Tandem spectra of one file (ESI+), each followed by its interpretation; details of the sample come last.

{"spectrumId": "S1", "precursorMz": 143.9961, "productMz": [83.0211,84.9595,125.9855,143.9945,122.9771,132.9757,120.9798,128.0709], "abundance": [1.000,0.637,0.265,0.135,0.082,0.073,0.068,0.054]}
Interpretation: Reads as inorganic or metal-containing ion. Confidence 0.80. Elutes at 109 s.

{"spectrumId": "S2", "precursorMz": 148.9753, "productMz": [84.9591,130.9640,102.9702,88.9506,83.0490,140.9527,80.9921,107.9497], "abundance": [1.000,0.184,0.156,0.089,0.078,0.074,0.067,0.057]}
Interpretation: Probably not a sample metabolite as such: iron adduct ion, FeC2H7NO3+. Confidence 0.96. Elutes at 111 s.

{"spectrumId": "S3", "precursorMz": 298.1148, "productMz": [166.0727,130.0834,248.9097,168.0838,141.9572,167.0800,230.0325,205.1950,255.1705,233.0316,233.8798,236.9113,252.0143], "abundance": [1.000,0.188,0.140,0.135,0.131,0.109,0.096,0.092,0.087,0.083,0.083,0.083,0.065], "assignment": ["C6H8N5O+","","","","","","","","","","","",""]}
Interpretation: Best ion formula, uncertain: C11H16N5O5+. Likely class: Purine nucleosides. Confidence 0.71. Elutes at 121 s.

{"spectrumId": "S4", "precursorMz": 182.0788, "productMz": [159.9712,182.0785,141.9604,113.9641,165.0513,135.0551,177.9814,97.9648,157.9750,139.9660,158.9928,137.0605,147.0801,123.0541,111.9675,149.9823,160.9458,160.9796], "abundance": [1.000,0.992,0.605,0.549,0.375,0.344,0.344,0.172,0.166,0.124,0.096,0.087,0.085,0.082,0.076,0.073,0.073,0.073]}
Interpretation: Reads as inorganic or metal-containing ion. This scan alone may not settle the call. Confidence 0.78. Elutes at 150 s.

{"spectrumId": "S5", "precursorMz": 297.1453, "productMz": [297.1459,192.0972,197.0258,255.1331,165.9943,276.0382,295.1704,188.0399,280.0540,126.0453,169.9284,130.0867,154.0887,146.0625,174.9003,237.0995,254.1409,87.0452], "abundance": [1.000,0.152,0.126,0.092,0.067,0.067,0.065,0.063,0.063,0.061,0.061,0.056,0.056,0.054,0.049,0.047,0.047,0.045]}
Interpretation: Composition C14H21N2O5+; not identified further. This scan alone may not settle the call. Elutes at 150 s.

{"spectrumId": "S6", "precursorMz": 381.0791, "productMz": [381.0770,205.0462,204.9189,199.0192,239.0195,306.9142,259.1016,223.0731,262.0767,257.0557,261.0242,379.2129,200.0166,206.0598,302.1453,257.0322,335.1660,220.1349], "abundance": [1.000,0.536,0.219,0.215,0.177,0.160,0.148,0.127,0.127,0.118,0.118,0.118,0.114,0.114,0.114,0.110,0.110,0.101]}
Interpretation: Best ion formula, uncertain: C15H18NaO10+. Elutes at 151 s.

{"spectrumId": "S7", "precursorMz": 384.1136, "productMz": [252.0731,384.1178,162.0756,206.0450,136.0613,159.0311,333.0108,247.0727,382.0731,382.1329,192.0571,206.1107,234.0657,286.0756,236.0646,253.0781,272.1235,239.1067], "abundance": [1.000,0.848,0.420,0.241,0.234,0.190,0.186,0.142,0.139,0.139,0.136,0.136,0.125,0.122,0.112,0.112,0.112,0.105], "assignment": ["C9H10N5O4+","C14H18N5O8+ precursor","C6H12NO4+","","","","","C12H11N2O4+","","","","","","","","","C11H18N3O5+",""]}
Interpretation: [M+H]+ of C14H17N5O8; best candidate, uncertain: S-N6-succinyladenosine, O=C(O)CC(Nc1ncnc2c1ncn2C1OC(CO)C(O)C1O)C(=O)O. Confidence 0.54. Elutes at 162 s.
Candidates for C14H17N5O8 [M+H]+, with the chance of each: S-N6-succinyladenosine, O=C(O)CC(Nc1ncnc2c1ncn2C1OC(CO)C(O)C1O)C(=O)O 0.54; not listed 0.46

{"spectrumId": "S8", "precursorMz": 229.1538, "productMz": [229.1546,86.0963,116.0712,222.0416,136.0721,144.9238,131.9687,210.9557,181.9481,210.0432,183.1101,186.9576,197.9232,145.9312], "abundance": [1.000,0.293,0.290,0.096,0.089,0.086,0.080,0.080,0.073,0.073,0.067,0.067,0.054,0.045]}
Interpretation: Unknown. Elutes at 166 s.

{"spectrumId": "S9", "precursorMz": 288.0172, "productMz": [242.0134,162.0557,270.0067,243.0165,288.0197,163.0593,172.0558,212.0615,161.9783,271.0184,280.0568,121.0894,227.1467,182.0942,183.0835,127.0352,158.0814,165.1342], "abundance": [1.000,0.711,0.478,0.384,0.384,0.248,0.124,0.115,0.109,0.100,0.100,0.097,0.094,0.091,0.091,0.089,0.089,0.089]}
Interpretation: Losses from the precursor: H2O to 270.0067, CH2O2 to 242.0134. Formula candidates: C10H10NO7S+, score 0.48; C12H12Cl2NO3+, score 0.21. Elutes at 167 s.

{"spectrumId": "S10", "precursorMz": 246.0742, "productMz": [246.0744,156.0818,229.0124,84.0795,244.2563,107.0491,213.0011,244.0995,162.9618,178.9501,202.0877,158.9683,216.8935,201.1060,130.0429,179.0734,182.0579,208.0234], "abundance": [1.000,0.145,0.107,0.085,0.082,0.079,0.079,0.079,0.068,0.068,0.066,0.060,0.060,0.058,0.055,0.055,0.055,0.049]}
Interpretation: Best ion formula, uncertain: C11H13NNaO4+. This ion alone may not settle the call. Elutes at 174 s.

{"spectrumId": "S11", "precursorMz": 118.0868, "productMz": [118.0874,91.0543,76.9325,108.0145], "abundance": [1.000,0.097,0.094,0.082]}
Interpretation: Best ion formula, uncertain: C5H12NO2+. Elutes at 181 s.

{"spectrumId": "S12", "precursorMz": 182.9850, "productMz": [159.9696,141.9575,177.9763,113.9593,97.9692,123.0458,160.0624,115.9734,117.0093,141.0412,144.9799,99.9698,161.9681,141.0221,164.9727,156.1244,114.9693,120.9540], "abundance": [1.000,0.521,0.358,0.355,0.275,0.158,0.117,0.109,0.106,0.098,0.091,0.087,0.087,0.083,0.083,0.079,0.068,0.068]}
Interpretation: Reads as inorganic or metal-containing ion. Confidence 0.80. Elutes at 183 s.

{"spectrumId": "S13", "precursorMz": 192.1055, "productMz": [175.0788,97.0651,177.1389,190.0154,170.0282,161.0380,145.0710,176.0259,121.0459,168.9756,133.0633,150.9358,132.0172,176.0800,91.0510,113.0602,115.0703,169.9730], "abundance": [1.000,0.146,0.094,0.094,0.092,0.089,0.084,0.078,0.070,0.067,0.062,0.062,0.059,0.059,0.054,0.054,0.054,0.051], "assignment": ["C8H15O2S+ (NH3 lost)","C6H9O+ (C2H9NOS lost)","","","","","","","","","","","","","","C6H9O2+ (C2H9NS lost)","",""]}
Interpretation: Composition C8H18NO2S+; not identified further. This scan alone may not settle the call. Confidence 0.96. Elutes at 195 s.

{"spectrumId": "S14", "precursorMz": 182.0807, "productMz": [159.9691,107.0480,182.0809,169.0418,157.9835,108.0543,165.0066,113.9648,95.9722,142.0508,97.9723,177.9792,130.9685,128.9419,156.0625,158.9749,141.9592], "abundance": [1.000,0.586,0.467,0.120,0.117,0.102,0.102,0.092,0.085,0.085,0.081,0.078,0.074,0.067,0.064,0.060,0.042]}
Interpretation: Losses from the precursor: C2H5NO2 to 107.0480. Elutes at 196 s.

{"spectrumId": "S15", "precursorMz": 387.1567, "productMz": [194.0809,216.0637,91.0521,76.0411,210.0746,385.1599,195.0836,255.0822,287.0661], "abundance": [1.000,0.132,0.123,0.103,0.052,0.052,0.042,0.041,0.041], "assignment": ["C10H12NO3+","","","","","","","C19H11O+","C14H11N2O5+"]}
Interpretation: [2M+H]+ of C10H11NO3; best candidate, uncertain: Phenylacetylglycine, O=C(O)CNC(=O)Cc1ccccc1. This ion alone may not settle the call. Confidence 0.69. Elutes at 199 s.

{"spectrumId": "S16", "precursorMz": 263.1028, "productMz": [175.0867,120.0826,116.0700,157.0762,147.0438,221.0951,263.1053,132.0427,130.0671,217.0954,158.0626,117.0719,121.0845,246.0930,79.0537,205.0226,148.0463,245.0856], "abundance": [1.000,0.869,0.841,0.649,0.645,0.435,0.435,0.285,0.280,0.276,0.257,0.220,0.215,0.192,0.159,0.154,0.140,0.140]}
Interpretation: Best ion formula, uncertain: C13H15N2O4+. This scan alone may not settle the call. Elutes at 204 s.

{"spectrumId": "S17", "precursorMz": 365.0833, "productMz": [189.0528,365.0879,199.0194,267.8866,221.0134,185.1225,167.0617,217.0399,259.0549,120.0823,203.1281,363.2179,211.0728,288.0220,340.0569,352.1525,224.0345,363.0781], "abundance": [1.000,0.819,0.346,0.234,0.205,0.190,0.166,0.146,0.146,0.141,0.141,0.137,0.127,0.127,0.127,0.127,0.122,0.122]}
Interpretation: Losses from the precursor: C6H8O6 to 189.0528. Formula candidates: C16H18ClN4O2S+, score 0.15. Elutes at 207 s.

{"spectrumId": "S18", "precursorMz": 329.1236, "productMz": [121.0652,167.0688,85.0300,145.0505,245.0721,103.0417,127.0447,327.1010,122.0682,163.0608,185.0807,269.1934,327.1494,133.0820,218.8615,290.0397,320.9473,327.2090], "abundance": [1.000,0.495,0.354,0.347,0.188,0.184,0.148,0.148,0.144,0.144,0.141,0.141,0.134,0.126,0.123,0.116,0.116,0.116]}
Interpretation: Likely formula C15H20O8 ([M+H]+, ion C15H21O8+). Much of the strong signal is not assigned to this ion. Elutes at 207 s.

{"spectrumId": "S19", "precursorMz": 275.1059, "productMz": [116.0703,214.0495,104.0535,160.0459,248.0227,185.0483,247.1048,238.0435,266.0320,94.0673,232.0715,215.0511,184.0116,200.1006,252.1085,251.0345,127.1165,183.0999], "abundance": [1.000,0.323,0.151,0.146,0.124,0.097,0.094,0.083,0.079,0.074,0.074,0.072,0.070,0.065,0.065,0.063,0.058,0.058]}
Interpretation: No annotation. Elutes at 213 s.

{"spectrumId": "S20", "precursorMz": 174.0552, "productMz": [146.0600,150.0122,128.0536,147.0606,132.0448,132.1029,134.9958,149.0663,115.0755,127.0761,132.0005,133.0469,144.0726,168.0134], "abundance": [1.000,0.272,0.179,0.155,0.124,0.093,0.062,0.062,0.047,0.047,0.045,0.045,0.043,0.041], "assignment": ["C9H8NO+ (CO lost)","","","","C8H6NO+ (C2H2O lost)","","","","","","","","",""]}
Interpretation: Composition C10H8NO2+; not identified further. This scan alone may not settle the call. Confidence 0.96. Elutes at 214 s.
Candidates, with the chance of each: (2-oxo-2,3-dihydro-1H-indol-3-yl)acetic acid, O=C(O)CC1C(O)=Nc2ccccc21 as [M+H-H2O]+ 0.08; N-Phenylmaleimide, O=C1C=CC(=O)N1c1ccccc1 as [M+H]+ 0.03; not listed 0.89

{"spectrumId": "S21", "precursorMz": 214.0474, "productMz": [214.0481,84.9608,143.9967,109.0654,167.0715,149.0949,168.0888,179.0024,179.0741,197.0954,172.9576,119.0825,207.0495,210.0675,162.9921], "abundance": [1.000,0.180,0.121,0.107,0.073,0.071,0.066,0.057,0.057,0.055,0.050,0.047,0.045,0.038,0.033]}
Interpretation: Composition C10H9NNaO3+; not identified further. This ion alone may not settle the call. Elutes at 216 s.

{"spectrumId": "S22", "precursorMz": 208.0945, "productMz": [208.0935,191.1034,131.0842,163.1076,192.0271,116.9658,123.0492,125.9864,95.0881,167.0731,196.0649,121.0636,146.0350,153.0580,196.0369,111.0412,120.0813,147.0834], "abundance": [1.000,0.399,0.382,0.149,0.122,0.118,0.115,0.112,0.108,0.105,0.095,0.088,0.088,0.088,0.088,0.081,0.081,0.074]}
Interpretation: Best ion formula, uncertain: C9H15NNaO3+. This ion alone may not settle the call. Elutes at 222 s.

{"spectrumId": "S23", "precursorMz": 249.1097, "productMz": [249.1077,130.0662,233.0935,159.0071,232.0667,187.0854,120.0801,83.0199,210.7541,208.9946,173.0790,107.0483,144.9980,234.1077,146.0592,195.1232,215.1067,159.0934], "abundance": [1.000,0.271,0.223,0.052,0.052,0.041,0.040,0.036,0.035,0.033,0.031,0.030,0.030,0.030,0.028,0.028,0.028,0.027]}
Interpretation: No confident match or formula. Elutes at 223 s.

{"spectrumId": "S24", "precursorMz": 167.1065, "productMz": [121.0641,167.1055,84.9598,143.9956,122.0710,107.0875,93.0713,125.0627,121.1040,131.9972], "abundance": [1.000,0.309,0.082,0.076,0.062,0.059,0.050,0.046,0.043,0.043], "assignment": ["C8H9O+ (C2H6O lost)","C10H15O2+ precursor","","","","","C7H9+ (C3H6O2 lost)","","",""]}
Interpretation: Likely formula C10H14O2 ([M+H]+, ion C10H15O2+). This scan alone may not settle the call. Confidence 0.80. Elutes at 223 s.
Candidates for C10H14O2 [M+H]+, with the chance of each: C=C(C)C1CC(=O)C2(C)OC2C1 0.19; 7-hydroxy-3-methyl-2,3,4,5,6,7-hexahydroinden-1-one, CC1CC(=O)C2=C1CCCC2O 0.12; 4-hydroxy-3-methyl-2,3,4,5,6,7-hexahydroinden-1-one, CC1CC(=O)C2=C1C(O)CCC2 0.08; not listed 0.61

{"spectrumId": "S25", "precursorMz": 188.1282, "productMz": [188.1283,170.1180,171.1228,83.0849,117.0704,123.0826,155.1077,112.0349,130.0832,114.9761,130.0107,168.0142,163.9391,149.0918], "abundance": [1.000,0.748,0.103,0.088,0.085,0.076,0.073,0.070,0.070,0.064,0.061,0.061,0.052,0.049], "assignment": ["C9H18NO3+ precursor","C9H16NO2+ (H2O lost)","","C6H11+","C9H9+ (H9NO3 lost)","","","","","","","","",""]}
Interpretation: Likely formula C9H17NO3 ([M+H]+, ion C9H18NO3+). Confidence 0.88. Elutes at 238 s.

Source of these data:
Source: Mus musculus
Mass spectrometer: Bruker impact HD (Q-TOF)
Preparation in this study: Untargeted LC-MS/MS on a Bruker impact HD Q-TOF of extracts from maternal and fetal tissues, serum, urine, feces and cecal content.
Material: urine
Time: embryonic day 17.5
Data set: Maternal and fetal metabolites during MIA (mouse) Streptomycin/control E17.5
Repository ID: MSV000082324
